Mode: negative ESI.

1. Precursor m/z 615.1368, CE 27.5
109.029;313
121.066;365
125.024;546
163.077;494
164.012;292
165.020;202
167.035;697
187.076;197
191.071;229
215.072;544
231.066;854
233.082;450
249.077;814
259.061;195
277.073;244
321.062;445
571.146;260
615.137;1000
Ion formula probably C29H27O15-.
Annotated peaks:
- 109.029: C6H5O2-
- 121.066: C8H9O-
- 125.024: C6H5O3-
- 163.077: C10H11O2-
- 165.020: C8H5O4-
- 167.035: C8H7O4-
- 187.076: C12H11O2-
- 191.071: C11H11O3-
- 215.072: C13H11O3-
- 231.066: C13H11O4-
- 233.082: C13H13O4-
- 249.077: C13H13O5-
- 259.061: C14H11O5-
- 277.073: C14H13O6-
- 321.062: C15H13O8-
- 571.146: C28H27O13- (CO2 lost)
- 615.137: C29H27O15- precursor

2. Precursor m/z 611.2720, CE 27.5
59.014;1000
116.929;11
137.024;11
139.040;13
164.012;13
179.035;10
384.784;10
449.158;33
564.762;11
Ion formula probably C30H43O13-.
Annotated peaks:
- 59.014: C2H3O2-

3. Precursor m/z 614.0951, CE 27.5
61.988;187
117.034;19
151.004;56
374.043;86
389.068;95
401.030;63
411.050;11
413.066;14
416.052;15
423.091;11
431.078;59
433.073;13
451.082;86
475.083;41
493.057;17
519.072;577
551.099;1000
Candidate ion formulas, none certain: C31H20NO13- 0.17.

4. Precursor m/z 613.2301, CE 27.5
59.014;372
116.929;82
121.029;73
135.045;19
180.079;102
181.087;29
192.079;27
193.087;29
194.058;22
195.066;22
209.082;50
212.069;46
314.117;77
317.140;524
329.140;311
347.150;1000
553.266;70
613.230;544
Candidate ion formulas, none certain: C32H37O12- 0.63. The first would be C32H38O12 as [M-H]-. Under C32H37O12-: assigned ions: 347.150 C19H23O6-, 329.140 C19H21O5-, 317.140 C18H21O5-, 209.082 C11H13O4-, 121.029 C7H5O2-, 59.014 C2H3O2-.

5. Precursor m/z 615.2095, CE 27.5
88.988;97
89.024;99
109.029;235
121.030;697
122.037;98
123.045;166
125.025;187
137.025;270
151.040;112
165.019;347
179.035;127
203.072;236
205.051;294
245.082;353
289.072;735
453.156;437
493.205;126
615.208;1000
Ion formula probably C31H35O13-.
Annotated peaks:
- 88.988: C2HO4-
- 89.024: C3H5O3-
- 109.029: C6H5O2-
- 121.030: C7H5O2-
- 122.037: C7H6O2-•
- 123.045: C7H7O2-
- 125.025: C6H5O3-
- 137.025: C7H5O3-
- 151.040: C8H7O3-
- 165.019: C8H5O4-
- 179.035: C9H7O4-
- 203.072: C12H11O3-
- 205.051: C11H9O4-
- 245.082: C14H13O4-
- 289.072: C15H13O6-
- 453.156: C25H25O8- (C6H10O5 lost)
- 615.208: C31H35O13- precursor

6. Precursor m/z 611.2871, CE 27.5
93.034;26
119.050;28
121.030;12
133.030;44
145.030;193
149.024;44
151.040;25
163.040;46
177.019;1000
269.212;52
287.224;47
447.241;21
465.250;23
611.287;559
Ion formula probably C34H43O10-.
Annotated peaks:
- 133.030: C8H5O2-
- 145.030: C9H5O2-
- 149.024: C8H5O3-
- 163.040: C9H7O3-
- 177.019: C9H5O4-
- 269.212: C16H29O3-
- 287.224: C16H31O4-
- 611.287: C34H43O10- precursor

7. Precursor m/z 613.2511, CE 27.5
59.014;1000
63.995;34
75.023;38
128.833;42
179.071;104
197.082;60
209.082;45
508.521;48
Candidate ion formulas, none certain: C29H41O14- 0.61; C30H45O9S2- 0.13. Under C29H41O14-: fragment formulas: 209.082 C11H13O4-, 197.082 C10H13O4-, 179.071 C10H11O3-, 59.014 C2H3O2-.

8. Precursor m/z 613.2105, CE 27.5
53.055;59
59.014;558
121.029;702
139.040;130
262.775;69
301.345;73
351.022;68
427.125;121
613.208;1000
Low-mass fragments fit 139.040 C7H7O3-, 59.014 C2H3O2-.

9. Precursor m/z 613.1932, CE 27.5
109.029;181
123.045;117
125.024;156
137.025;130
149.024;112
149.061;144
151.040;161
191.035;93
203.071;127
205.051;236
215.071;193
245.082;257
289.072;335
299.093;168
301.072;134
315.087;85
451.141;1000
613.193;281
Mass differences fit C6H10O5 to 451.141. Candidate ion formulas, none certain: C31H33O13- 0.90. The first would be C31H34O13 as [M-H]-. Under C31H33O13-: fragment formulas: 451.141 C25H23O8-, 315.087 C17H15O6-, 301.072 C16H13O6-, 299.093 C17H15O5-, 289.072 C15H13O6-, 245.082 C14H13O4-, 215.071 C13H11O3-, 205.051 C11H9O4-, 203.071 C12H11O3-, 191.035 C10H7O4-, 151.040 C8H7O3-, 149.061 C9H9O2-, 149.024 C8H5O3-, 137.025 C7H5O3-, 125.024 C6H5O3-, 123.045 C7H7O2-, 109.029 C6H5O2-.

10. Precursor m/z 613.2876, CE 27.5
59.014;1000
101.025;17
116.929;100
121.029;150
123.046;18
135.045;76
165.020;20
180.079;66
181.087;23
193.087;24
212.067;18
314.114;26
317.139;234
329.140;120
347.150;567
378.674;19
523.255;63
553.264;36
Ion formula probably C30H45O13-.
Annotated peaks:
- 59.014: C2H3O2-
- 121.029: C7H5O2-
- 135.045: C8H7O2-
- 317.139: C18H21O5-
- 329.140: C19H21O5-
- 347.150: C19H23O6-
- 523.255: C27H39O10- (C3H6O3 lost)

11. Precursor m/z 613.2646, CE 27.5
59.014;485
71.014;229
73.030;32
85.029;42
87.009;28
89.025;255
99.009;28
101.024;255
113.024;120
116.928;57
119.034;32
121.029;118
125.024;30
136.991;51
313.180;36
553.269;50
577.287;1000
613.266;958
Mass differences fit HCl to 577.287. Low-mass fragments fit 113.024 C5H5O3-, 101.024 C4H5O3-, 89.025 C3H5O3-, 71.014 C3H3O2-, 59.014 C2H3O2-. Often a marker: 89.025 (lactate); isomers are possible.

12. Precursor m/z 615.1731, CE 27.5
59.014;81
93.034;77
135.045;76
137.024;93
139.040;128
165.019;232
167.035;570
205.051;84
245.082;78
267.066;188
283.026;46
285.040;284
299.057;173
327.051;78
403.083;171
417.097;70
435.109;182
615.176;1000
Ion formula probably C30H31O14-.
Annotated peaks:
- 59.014: C2H3O2-
- 93.034: C6H5O-
- 135.045: C8H7O2-
- 137.024: C7H5O3-
- 139.040: C7H7O3-
- 165.019: C8H5O4-
- 167.035: C8H7O4-
- 205.051: C11H9O4-
- 245.082: C14H13O4-
- 267.066: C16H11O4-
- 285.040: C15H9O6-
- 299.057: C16H11O6-
- 327.051: C17H11O7-
- 403.083: C23H15O7-
- 417.097: C24H17O7- (C6H14O7 lost)
- 435.109: C24H19O8- (C6H12O6 lost)
- 615.176: C30H31O14- precursor

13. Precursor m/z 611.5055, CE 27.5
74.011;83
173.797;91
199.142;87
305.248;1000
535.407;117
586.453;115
Ion formula probably C40H67O4-.

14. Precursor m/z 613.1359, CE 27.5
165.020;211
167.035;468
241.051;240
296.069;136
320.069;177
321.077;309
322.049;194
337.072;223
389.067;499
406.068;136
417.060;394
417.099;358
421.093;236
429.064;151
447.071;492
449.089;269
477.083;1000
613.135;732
Ion formula probably C33H25O12-.
Annotated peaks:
- 165.020: C8H5O4-
- 167.035: C8H7O4-
- 241.051: C14H9O4-
- 296.069: C17H12O5-•
- 320.069: C19H12O5-•
- 321.077: C19H13O5-
- 322.049: C18H10O6-•
- 337.072: C19H13O6-
- 389.067: C22H13O7-
- 417.099: C24H17O7- (C9H8O5 lost)
- 421.093: C23H17O8- (C10H8O4 lost)
- 447.071: C24H15O9- (C9H10O3 lost)
- 449.089: C24H17O9- (C9H8O3 lost)
- 477.083: C25H17O10- (C8H8O2 lost)
- 613.135: C33H25O12- precursor

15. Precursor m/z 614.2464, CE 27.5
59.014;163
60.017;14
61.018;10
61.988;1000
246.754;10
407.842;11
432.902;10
Low-mass fragments fit 59.014 C2H3O2-. Candidate ion formulas, none certain: C28H40NO14- 0.57.

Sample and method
Organism listed for the study: Taxus wallichiana var. chinensis
Instrument: Q Exactive
Project: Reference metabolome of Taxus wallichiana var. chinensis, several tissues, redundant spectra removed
